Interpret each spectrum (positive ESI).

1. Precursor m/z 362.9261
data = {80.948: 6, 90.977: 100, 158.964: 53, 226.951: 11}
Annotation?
Likely salt cluster ion: C5H5O10Na6+. Confidence 0.94. Retention time: 501 s.

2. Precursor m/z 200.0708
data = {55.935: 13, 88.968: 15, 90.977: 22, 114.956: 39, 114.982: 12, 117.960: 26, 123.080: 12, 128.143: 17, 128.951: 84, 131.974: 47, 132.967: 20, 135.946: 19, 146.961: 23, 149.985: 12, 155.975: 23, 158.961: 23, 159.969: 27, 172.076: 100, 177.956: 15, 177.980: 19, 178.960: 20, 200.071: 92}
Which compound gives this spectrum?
Tentative composition C12H10NO2+. This spectrum alone may not be enough to confirm it. Much of the strong signal is not assigned to this ion. Retention time: 501 s.

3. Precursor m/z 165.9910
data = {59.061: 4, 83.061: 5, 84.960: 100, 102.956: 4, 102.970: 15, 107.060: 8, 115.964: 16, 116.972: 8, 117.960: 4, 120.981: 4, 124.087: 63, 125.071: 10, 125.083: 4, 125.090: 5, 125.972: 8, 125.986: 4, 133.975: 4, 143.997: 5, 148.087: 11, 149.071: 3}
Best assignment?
Likely inorganic or metal-containing ion. A better scan would help confirm this. Confidence 0.78. Retention time: 501 s.

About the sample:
MS platform: Q Exactive
Sample metadata: run type: blank
Study: Schizophrenia and aging study
